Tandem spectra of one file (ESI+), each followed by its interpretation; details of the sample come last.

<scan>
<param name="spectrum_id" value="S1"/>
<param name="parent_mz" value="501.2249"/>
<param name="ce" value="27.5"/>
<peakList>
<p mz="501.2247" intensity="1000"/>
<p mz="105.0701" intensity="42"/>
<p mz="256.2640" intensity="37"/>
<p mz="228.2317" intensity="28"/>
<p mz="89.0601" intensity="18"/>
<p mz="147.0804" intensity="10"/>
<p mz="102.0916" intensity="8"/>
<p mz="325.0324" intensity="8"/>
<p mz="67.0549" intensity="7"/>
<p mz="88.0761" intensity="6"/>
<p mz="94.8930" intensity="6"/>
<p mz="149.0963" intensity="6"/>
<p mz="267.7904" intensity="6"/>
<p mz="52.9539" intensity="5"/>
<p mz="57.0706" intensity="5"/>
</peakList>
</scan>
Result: Fragments with one fitting formula: 149.0963 C10H13O+, 105.0701 C8H9+, 102.0916 C5H12NO+, 89.0601 C4H9O2+, 88.0761 C4H10NO+, 67.0549 C5H7+.

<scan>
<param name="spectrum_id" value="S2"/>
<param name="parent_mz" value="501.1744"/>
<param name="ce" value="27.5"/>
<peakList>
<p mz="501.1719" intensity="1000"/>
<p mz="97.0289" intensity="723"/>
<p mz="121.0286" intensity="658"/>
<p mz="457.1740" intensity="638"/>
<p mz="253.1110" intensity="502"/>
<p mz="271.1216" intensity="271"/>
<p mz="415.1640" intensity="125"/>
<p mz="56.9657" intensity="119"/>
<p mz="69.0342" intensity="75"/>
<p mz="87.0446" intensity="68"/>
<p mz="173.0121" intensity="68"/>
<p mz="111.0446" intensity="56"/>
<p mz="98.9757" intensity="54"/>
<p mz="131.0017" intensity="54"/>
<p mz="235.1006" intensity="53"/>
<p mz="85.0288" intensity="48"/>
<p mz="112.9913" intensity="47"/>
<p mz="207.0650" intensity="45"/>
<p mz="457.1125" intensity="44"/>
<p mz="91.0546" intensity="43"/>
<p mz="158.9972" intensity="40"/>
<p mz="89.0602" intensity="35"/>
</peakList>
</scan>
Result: Fragments with one fitting formula: 111.0446 C6H7O2+, 97.0289 C5H5O2+, 91.0546 C7H7+, 87.0446 C4H7O2+, 85.0288 C4H5O2+.

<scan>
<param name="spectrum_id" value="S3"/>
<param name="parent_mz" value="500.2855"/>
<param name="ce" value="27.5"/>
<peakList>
<p mz="81.0341" intensity="1000" assignment="C5H5O+"/>
<p mz="345.2056" intensity="644"/>
<p mz="141.0545" intensity="432" assignment="C7H9O3+"/>
<p mz="211.1482" intensity="258" assignment="C16H19+"/>
<p mz="327.1952" intensity="242"/>
<p mz="249.1641" intensity="229" assignment="C19H21+"/>
<p mz="235.1477" intensity="206" assignment="C18H19+"/>
<p mz="213.1634" intensity="164" assignment="C16H21+"/>
<p mz="157.1015" intensity="151" assignment="C12H13+"/>
<p mz="183.1165" intensity="151" assignment="C14H15+"/>
<p mz="295.1685" intensity="143"/>
<p mz="169.1010" intensity="142" assignment="C13H13+"/>
<p mz="171.1168" intensity="137" assignment="C13H15+"/>
<p mz="185.1322" intensity="130" assignment="C14H17+"/>
<p mz="105.0703" intensity="128" assignment="C8H9+"/>
<p mz="145.1014" intensity="127" assignment="C11H13+"/>
<p mz="187.1479" intensity="125" assignment="C14H19+"/>
<p mz="225.1642" intensity="124" assignment="C17H21+"/>
<p mz="309.1851" intensity="120"/>
<p mz="119.0859" intensity="112" assignment="C9H11+"/>
<p mz="173.1328" intensity="112" assignment="C13H17+"/>
<p mz="197.1322" intensity="106" assignment="C15H17+"/>
</peakList>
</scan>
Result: Ion formula probably C25H42NO9+. Confidence 0.66.

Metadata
Study organism: Scutellaria barbata
Instrument: Q Exactive
Project: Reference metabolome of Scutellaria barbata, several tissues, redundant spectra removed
